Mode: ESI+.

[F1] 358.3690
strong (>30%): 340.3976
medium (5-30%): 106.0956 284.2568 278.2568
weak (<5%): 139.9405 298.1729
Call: Best ion formula, uncertain: C22H48NO2+. RT 1727 s.

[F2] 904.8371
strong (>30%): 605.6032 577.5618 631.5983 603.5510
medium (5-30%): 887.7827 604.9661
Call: Best ion formula, uncertain: C57H110NO6+. RT 1718 s.

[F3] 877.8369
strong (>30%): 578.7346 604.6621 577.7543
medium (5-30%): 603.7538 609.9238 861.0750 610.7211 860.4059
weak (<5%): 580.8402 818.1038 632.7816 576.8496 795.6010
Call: Best ion formula, uncertain: C55H109N2O5+. This scan alone may not settle the call. RT 1739 s.

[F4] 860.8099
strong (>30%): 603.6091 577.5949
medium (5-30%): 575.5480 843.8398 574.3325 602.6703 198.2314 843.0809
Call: Best ion formula, uncertain: C55H106NO5+. (p = 0.79). RT 1734 s.
Peak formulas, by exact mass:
  m/z 603.6091 C41H79O2+
  m/z 577.5949 C39H77O2+

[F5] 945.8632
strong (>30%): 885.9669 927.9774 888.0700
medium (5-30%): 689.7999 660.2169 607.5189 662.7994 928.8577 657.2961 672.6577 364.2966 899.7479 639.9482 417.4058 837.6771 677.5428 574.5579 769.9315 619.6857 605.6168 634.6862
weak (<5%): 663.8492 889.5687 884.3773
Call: Best ion formula, uncertain: C59H113N2O6+. This ion alone may not settle the call. RT 1720 s.

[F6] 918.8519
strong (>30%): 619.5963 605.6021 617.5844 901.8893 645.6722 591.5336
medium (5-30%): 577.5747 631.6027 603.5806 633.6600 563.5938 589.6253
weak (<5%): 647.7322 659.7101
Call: Best ion formula, uncertain: C58H112NO6+. RT 1733 s.

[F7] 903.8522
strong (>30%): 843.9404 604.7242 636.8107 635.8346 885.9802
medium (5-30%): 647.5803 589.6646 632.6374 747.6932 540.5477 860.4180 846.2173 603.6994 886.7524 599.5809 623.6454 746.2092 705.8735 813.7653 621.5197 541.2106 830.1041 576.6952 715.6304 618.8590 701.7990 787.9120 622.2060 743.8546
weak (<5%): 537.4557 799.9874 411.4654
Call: Best ion formula, uncertain: C57H111N2O5+. This ion alone may not settle the call. RT 1738 s.

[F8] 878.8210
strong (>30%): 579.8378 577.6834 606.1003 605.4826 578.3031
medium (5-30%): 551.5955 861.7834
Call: Best ion formula, uncertain: C55H108NO6+. Some main peaks are unassigned, so the spectrum may be mixed. RT 1719 s.

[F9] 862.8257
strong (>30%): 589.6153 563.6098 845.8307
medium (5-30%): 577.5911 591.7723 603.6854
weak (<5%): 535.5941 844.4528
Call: Best ion formula, uncertain: C55H108NO5+. This scan alone may not settle the call. RT 1736 s.

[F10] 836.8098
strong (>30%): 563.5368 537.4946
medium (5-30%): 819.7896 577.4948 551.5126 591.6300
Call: The ion is C53H106NO5+. RT 1737 s.

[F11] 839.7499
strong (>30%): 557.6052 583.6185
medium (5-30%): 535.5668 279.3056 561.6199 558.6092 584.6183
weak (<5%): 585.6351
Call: Best ion formula, uncertain: C53H100NaO5+. This ion alone may not settle the call. (p = 0.84). RT 1732 s.
Peak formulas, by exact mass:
  m/z 557.6052 C40H77+
  m/z 279.3056 C20H39+

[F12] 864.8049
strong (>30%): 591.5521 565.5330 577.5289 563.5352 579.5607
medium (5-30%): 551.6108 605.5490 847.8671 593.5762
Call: The ion is C54H106NO6+. RT 1714 s.

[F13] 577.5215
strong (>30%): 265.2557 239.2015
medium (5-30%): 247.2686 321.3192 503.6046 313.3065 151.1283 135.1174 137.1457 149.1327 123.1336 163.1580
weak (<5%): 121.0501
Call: Best ion formula, uncertain: C37H69O4+. Some main peaks are unassigned, so the spectrum may be mixed. RT 1731 s.

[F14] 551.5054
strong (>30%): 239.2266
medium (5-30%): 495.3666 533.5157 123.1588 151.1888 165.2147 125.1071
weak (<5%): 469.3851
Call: The ion is C35H67O4+. This scan alone may not settle the call. RT 1734 s.

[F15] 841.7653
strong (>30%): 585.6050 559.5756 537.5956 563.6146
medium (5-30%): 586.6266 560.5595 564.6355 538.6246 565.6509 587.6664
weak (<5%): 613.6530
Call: The ion is C53H102NaO5+. This ion alone may not settle the call. RT 1738 s.

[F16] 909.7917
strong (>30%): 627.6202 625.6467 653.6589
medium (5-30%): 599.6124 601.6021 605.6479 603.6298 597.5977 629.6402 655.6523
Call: The ion is C57H106NaO6+. This scan alone may not settle the call. RT 1729 s.

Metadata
Sample origin: Homo sapiens
Mass spectrometer: LTQ Orbitrap Velos
Material: cells
Time: 48 h
Treatment: viral protein orf7a plasmid
Strain: HEK293T
Study: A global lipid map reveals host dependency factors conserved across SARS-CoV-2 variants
